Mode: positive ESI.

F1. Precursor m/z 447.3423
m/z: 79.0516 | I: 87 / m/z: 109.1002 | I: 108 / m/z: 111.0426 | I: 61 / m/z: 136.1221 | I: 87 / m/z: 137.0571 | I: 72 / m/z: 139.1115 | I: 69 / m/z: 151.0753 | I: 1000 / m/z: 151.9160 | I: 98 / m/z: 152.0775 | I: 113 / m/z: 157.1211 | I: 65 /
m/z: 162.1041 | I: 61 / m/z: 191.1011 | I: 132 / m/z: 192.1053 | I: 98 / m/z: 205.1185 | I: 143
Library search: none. No confident formula. By mass alone: 151.0753 C9H11O2+, 139.1115 C9H15O+. Retention 11.4 min.

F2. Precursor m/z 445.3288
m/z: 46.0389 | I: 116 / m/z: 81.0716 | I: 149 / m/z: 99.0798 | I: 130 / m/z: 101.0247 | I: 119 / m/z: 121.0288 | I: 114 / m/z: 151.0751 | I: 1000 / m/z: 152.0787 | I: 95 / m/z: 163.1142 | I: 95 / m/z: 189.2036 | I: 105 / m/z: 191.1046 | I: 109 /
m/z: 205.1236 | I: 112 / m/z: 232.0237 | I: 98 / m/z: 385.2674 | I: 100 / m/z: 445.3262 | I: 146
Ion formula probably C28H45O4+. Likely class: Prenol lipids. Estimated probability 0.82. Retention 11.4 min.
Assigned peaks: 445.3262 C28H45O4+ (precursor); 151.0751 C9H11O2+; 121.0288 C7H5O2+; 99.0798 C6H11O+

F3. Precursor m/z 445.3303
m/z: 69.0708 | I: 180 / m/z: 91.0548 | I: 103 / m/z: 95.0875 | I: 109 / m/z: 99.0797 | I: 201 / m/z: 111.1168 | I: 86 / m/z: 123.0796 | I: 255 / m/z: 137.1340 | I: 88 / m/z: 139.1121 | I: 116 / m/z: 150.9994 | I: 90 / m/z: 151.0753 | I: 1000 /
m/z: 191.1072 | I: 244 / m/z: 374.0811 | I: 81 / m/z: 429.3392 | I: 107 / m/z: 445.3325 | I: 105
Ion formula probably C28H45O4+. Estimated probability 0.70. Retention 11.4 min.
Assigned peaks: 445.3325 C28H45O4+ (precursor); 151.0753 C9H11O2+; 139.1121 C9H15O+; 123.0796 C8H11O+; 111.1168 C8H15+; 99.0797 C6H11O+; 91.0548 C7H7+

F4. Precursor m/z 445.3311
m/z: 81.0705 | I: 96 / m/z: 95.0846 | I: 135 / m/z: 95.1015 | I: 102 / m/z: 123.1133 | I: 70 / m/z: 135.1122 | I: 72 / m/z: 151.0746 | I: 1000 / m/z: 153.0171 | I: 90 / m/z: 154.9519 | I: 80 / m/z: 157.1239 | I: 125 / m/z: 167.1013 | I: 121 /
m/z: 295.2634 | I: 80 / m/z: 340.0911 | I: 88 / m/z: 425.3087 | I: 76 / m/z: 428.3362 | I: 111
Composition C28H45O4+; not identified further. This scan alone may not settle the call. Estimated probability 0.92. Retention 11.4 min.
Assigned peaks: 295.2634 C19H35O2+; 153.0171 C7H5O4+; 151.0746 C9H11O2+; 95.0846 C7H11+; 81.0705 C6H9+

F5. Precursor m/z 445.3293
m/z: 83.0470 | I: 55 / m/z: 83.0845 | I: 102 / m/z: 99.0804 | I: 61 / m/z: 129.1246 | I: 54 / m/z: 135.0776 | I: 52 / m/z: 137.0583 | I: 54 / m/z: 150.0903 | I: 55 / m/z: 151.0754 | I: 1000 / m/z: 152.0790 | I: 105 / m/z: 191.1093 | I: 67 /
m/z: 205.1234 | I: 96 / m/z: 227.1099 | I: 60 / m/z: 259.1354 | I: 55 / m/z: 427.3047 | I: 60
Ion formula probably C28H45O4+. Estimated probability 0.81. Retention 11.4 min.
Assigned peaks: 151.0754 C9H11O2+; 137.0583 C8H9O2+; 99.0804 C6H11O+; 83.0845 C6H11+

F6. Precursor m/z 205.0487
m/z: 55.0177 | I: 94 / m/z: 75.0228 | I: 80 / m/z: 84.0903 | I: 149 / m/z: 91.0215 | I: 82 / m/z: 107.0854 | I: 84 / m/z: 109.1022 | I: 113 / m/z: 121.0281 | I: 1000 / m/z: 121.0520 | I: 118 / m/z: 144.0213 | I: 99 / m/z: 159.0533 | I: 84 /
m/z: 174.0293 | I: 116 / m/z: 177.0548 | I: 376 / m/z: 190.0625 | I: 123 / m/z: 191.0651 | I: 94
C11H9O4+; most likely C11H8O4 as [M+H]+. No structure assigned. Estimated probability 0.86. Retention 11.5 min.
Assigned peaks: 177.0548 C10H9O3+ (CO lost); 121.0281 C7H5O2+ (C4H4O2 lost); 55.0177 C3H3O+
Structure candidates for C11H8O4 [M+H]+, most likely first: CC(=O)c1c(O)c2ccccc2oc1=O, p=0.19; 3,6-dihydroxy-2-methylnaphthalene-1,4-dione, CC1=C(O)C(=O)c2cc(O)ccc2C1=O, p=0.08; (2-oxo-3H-1-benzofuran-3-yl) prop-2-enoate, C=CC(=O)OC1C(=O)Oc2ccccc21, p=0.04; not listed, p=0.69

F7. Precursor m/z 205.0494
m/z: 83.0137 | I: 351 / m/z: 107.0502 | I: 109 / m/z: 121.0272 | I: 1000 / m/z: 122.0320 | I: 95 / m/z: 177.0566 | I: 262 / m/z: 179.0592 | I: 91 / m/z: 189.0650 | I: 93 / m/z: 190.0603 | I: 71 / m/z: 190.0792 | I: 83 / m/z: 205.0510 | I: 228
C11H9O4+; most likely C11H8O4 as [M+H]+. No structure assigned. This scan alone may not settle the call. Estimated probability 0.82. Retention 11.5 min.
Assigned peaks: 205.0510 C11H9O4+ (precursor); 121.0272 C7H5O2+ (C4H4O2 lost)
Structure candidates for C11H8O4 [M+H]+, most likely first: Droserone, CC1=C(O)C(=O)c2c(O)cccc2C1=O, p=0.12; 3,6-dihydroxy-2-methylnaphthalene-1,4-dione, CC1=C(O)C(=O)c2cc(O)ccc2C1=O, p=0.05; not listed, p=0.83

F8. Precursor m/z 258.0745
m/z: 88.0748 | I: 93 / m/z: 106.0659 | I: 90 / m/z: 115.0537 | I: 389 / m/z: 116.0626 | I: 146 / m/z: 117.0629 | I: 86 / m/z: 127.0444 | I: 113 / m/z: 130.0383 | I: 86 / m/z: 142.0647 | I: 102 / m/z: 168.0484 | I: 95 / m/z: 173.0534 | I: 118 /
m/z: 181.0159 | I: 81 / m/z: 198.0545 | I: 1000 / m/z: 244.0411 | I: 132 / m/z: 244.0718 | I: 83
Ion formula probably C14H12NO4+. Estimated probability 0.84. Retention 11.8 min.
Assigned peaks: 198.0545 C12H8NO2+ (C2H4O2 lost); 142.0647 C10H8N+; 116.0626 C9H8+•; 115.0537 C9H7+

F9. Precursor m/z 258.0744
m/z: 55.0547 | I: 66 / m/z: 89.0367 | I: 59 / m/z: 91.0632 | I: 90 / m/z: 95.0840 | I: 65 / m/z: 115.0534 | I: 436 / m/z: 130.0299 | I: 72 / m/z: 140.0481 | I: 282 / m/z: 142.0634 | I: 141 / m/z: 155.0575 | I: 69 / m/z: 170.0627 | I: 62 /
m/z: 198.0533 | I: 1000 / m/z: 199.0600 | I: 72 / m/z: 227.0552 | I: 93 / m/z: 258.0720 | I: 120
Composition C14H12NO4+; not identified further. This scan alone may not settle the call. Retention 11.9 min.

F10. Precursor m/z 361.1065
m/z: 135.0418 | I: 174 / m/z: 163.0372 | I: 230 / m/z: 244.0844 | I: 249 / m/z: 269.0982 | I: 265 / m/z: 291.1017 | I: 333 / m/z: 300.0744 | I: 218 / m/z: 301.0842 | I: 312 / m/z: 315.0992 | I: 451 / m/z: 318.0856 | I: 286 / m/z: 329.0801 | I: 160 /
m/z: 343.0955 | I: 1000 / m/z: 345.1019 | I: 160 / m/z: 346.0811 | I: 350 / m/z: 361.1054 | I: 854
Ion formula probably C22H17O5+. Retention 11.9 min.

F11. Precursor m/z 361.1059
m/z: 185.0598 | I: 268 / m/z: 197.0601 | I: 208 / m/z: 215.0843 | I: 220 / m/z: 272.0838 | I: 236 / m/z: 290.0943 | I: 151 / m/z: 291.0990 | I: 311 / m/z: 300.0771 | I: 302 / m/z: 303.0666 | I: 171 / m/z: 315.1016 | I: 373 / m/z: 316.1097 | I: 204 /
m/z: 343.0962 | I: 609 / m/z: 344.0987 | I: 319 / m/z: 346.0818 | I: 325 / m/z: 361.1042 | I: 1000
Composition C22H17O5+; not identified further. Retention 11.9 min.

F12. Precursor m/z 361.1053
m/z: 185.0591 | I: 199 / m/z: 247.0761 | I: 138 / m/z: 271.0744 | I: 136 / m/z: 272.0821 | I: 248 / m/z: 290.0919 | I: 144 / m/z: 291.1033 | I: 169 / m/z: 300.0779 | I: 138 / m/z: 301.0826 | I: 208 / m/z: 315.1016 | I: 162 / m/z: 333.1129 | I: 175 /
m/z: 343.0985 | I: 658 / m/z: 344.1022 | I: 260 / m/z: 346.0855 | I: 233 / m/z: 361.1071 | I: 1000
Composition C22H17O5+; not identified further. This scan alone may not settle the call. Retention 11.9 min.

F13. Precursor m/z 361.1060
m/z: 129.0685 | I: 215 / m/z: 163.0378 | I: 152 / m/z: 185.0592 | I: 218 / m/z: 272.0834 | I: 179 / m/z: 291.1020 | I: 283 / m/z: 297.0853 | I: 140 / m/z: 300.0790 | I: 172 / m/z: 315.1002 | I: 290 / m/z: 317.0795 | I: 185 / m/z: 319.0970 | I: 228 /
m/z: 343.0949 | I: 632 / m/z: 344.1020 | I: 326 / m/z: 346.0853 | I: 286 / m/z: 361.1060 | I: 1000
C22H17O5+; most likely C22H16O5 as [M+H]+. No structure assigned. Estimated probability 0.75. Retention 11.9 min.
Assigned peaks: 361.1060 C22H17O5+ (precursor); 344.1020 C22H16O4+•; 343.0949 C22H15O4+ (H2O lost); 317.0795 C20H13O4+ (C2H4O lost); 315.1002 C21H15O3+ (CH2O2 lost); 291.1020 C19H15O3+ (C3H2O2 lost); 272.0834 C19H12O2+•; 185.0592 C12H9O2+; 163.0378 C9H7O3+

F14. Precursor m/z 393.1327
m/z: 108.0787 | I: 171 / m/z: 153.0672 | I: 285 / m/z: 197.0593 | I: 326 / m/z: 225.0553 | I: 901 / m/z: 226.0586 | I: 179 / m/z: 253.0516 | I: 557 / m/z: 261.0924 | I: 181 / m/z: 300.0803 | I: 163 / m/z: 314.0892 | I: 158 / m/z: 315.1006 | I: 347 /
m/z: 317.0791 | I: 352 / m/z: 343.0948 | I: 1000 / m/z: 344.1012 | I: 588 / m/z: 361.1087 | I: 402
Ion formula probably C23H21O6+. This scan alone may not settle the call. Retention 12.0 min.

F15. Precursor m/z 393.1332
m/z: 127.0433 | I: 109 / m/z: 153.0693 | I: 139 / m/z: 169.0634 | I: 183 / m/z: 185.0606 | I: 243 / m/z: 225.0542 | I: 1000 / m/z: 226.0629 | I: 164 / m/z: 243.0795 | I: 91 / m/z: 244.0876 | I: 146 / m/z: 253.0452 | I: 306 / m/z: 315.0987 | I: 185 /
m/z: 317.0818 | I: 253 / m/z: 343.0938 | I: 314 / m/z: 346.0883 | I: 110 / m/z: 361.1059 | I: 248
Ion formula probably C23H21O6+. This scan alone may not settle the call. Estimated probability 0.84. Retention 12.0 min.
Assigned peaks: 361.1059 C22H17O5+ (CH4O lost); 244.0876 C18H12O+•; 243.0795 C18H11O+; 225.0542 C14H9O3+; 169.0634 C12H9O+; 153.0693 C12H9+

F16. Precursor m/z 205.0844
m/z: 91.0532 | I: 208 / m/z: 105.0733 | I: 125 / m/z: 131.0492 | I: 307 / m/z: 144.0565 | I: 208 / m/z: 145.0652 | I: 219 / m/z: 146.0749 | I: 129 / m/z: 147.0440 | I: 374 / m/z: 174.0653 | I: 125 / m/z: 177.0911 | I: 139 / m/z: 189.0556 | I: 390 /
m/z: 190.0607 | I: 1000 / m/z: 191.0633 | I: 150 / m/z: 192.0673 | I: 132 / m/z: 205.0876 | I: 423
Composition C12H13O3+; not identified further. This scan alone may not settle the call. Retention 12.1 min.

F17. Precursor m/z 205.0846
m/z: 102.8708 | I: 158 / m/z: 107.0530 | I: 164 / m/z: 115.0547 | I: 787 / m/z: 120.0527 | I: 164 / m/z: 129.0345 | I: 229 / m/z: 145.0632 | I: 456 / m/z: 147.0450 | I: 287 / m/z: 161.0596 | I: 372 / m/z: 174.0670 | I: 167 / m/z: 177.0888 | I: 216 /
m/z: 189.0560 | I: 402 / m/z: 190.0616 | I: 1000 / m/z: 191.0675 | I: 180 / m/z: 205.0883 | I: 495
Composition C12H13O3+; not identified further. This scan alone may not settle the call. Retention 12.1 min.

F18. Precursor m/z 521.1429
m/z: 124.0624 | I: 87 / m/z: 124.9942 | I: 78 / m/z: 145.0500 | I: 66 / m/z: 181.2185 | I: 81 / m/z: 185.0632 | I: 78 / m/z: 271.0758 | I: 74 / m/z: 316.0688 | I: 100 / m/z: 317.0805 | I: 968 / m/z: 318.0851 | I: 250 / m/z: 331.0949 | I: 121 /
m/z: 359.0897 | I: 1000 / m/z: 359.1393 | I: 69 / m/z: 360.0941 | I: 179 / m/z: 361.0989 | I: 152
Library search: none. Formula candidates: C24H24F3N4O4S+ (score 0.16, explains 96%). Retention 12.1 min.

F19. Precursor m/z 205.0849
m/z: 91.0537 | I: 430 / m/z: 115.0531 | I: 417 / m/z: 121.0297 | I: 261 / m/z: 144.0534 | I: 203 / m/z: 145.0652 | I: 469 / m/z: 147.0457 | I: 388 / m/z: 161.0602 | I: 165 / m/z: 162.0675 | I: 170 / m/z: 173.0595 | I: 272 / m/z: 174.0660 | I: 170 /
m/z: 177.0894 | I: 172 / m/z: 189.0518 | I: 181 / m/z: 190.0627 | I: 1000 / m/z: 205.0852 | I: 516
Ion formula probably C12H13O3+. This scan alone may not settle the call. Estimated probability 0.86. Retention 12.1 min.
Assigned peaks: 205.0852 C12H13O3+ (precursor); 190.0627 C11H10O3+•; 173.0595 C11H9O2+ (CH4O lost); 162.0675 C10H10O2+•; 161.0602 C10H9O2+ (C2H4O lost); 145.0652 C10H9O+ (C2H4O2 lost); 115.0531 C9H7+ (C3H6O3 lost); 91.0537 C7H7+

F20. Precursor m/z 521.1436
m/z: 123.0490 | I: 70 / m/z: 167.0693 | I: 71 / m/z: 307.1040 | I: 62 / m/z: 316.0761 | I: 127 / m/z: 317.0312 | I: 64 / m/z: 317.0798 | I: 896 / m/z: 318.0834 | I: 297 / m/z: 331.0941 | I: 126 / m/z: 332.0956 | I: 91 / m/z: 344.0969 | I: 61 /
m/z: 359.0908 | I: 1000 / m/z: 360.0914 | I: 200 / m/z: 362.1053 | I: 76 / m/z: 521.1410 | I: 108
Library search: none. No confident formula. Neutral losses: C6H10O5 to 359.0908. Retention 12.1 min.

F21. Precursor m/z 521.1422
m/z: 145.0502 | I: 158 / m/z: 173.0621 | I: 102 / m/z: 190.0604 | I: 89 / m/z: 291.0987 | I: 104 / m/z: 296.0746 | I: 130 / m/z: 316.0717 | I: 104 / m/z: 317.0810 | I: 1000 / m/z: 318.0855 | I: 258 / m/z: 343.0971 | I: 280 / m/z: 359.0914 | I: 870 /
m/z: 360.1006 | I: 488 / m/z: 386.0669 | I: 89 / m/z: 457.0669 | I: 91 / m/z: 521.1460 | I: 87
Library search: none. No confident formula. Neutral losses: C6H10O5 to 359.0914. Retention 12.1 min.

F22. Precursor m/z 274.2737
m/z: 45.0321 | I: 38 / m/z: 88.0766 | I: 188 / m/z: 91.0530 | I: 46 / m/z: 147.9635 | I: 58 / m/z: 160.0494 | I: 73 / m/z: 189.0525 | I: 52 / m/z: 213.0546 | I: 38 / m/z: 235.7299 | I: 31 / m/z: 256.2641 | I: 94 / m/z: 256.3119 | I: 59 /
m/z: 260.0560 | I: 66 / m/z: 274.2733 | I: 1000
Composition C16H36NO2+; not identified further. This scan alone may not settle the call. Retention 12.1 min.

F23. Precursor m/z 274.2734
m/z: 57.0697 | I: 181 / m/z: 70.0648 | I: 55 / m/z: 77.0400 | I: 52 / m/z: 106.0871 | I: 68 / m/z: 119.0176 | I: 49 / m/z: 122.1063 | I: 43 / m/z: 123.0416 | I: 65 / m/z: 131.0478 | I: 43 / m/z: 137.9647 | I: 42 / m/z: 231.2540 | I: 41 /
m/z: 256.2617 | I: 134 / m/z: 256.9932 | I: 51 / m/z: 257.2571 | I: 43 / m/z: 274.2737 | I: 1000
C16H36NO2+; most likely C16H35NO2 as [M+H]+. No structure assigned. Retention 12.2 min.

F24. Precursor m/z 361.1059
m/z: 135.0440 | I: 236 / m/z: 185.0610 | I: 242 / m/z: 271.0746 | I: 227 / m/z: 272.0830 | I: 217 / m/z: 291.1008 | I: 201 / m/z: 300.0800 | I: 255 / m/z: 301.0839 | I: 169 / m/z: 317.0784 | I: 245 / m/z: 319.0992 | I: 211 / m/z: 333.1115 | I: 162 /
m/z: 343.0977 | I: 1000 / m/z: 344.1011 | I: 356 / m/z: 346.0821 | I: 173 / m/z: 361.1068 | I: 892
Ion formula probably C22H17O5+. Retention 12.2 min.

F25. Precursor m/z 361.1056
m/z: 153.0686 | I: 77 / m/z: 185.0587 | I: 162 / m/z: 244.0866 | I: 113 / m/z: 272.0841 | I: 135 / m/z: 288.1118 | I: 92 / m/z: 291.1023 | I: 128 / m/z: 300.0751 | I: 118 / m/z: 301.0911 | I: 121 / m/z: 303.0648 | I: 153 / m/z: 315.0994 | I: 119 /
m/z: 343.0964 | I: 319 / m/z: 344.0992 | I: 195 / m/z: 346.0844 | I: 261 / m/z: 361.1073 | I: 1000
Composition C22H17O5+; not identified further. Retention 12.2 min.

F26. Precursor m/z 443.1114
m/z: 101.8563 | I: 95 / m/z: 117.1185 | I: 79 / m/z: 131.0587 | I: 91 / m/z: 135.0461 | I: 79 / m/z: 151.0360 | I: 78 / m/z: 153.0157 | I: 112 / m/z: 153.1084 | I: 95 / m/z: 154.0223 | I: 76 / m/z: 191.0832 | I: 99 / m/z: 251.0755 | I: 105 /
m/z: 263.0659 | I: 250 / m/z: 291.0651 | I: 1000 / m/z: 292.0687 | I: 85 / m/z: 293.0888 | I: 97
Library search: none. No confident formula. Retention 12.3 min.

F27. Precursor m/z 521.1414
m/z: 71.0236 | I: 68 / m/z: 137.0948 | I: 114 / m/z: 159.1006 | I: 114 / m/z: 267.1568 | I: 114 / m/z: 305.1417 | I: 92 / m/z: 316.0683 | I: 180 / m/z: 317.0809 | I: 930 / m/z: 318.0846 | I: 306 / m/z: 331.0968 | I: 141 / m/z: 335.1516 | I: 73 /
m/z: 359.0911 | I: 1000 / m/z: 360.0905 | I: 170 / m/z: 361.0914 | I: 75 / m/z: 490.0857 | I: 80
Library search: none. No confident formula. Neutral losses: C6H10O5 to 359.0911. By mass alone: 71.0236 C2H3N2O+. Retention 12.5 min.

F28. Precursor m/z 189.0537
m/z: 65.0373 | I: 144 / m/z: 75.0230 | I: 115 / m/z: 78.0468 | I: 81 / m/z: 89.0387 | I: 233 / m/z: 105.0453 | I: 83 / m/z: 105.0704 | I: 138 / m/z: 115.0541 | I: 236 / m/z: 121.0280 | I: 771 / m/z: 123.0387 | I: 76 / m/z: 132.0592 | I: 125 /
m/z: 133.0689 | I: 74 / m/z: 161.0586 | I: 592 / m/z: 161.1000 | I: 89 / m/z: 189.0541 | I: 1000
[M+H]+ of C11H8O3; a weak lead is Plumbagin, CC1=CC(=O)c2c(O)cccc2C1=O or something close to it. This scan alone may not settle the call. Estimated probability 0.50. Retention 12.5 min.
Assigned peaks: 189.0541 C11H9O3+ (precursor); 161.0586 C10H9O2+ (CO lost); 121.0280 C7H5O2+ (C4H4O lost); 115.0541 C9H7+ (C2H2O3 lost); 105.0704 C8H9+ (C3O3 lost); 89.0387 C7H5+; 78.0468 C6H6+•
Structure candidates for C11H8O3 [M+H]+, most likely first: Plumbagin, CC1=CC(=O)c2c(O)cccc2C1=O, p=0.30; Isoplumbagin, CC1=CC(=O)c2cccc(O)c2C1=O, p=0.06; not listed, p=0.64

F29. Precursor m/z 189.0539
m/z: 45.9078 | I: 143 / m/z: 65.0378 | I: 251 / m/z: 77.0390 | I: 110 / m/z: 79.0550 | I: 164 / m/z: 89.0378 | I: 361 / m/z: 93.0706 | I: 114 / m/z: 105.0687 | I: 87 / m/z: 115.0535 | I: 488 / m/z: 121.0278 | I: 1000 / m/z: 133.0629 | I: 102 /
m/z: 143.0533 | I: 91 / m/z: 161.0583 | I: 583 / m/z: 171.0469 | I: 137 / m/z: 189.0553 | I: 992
[M+H]+ of C11H8O3; a weak lead is Plumbagin, CC1=CC(=O)c2c(O)cccc2C1=O or something close to it. This scan alone may not settle the call. Estimated probability 0.50. Retention 12.5 min.
Assigned peaks: 189.0553 C11H9O3+ (precursor); 121.0278 C7H5O2+ (C4H4O lost); 115.0535 C9H7+ (C2H2O3 lost); 105.0687 C8H9+ (C3O3 lost); 89.0378 C7H5+; 77.0390 C6H5+; 65.0378 C5H5+
Structure candidates for C11H8O3 [M+H]+, most likely first: Plumbagin, CC1=CC(=O)c2c(O)cccc2C1=O, p=0.30; Isoplumbagin, CC1=CC(=O)c2cccc(O)c2C1=O, p=0.06; not listed, p=0.64

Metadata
Source: Nepenthes x ventrata
MS platform: Bruker Daltonics maXis series
Study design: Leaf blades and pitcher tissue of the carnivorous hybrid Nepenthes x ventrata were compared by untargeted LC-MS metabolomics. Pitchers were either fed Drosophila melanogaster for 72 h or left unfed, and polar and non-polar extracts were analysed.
Extract: polar (methanol buffer)
Material: leaf blade
Treatment: fed Drosophila melanogaster
Time: 72 h
Method: concentrated injection, positive mode
Title: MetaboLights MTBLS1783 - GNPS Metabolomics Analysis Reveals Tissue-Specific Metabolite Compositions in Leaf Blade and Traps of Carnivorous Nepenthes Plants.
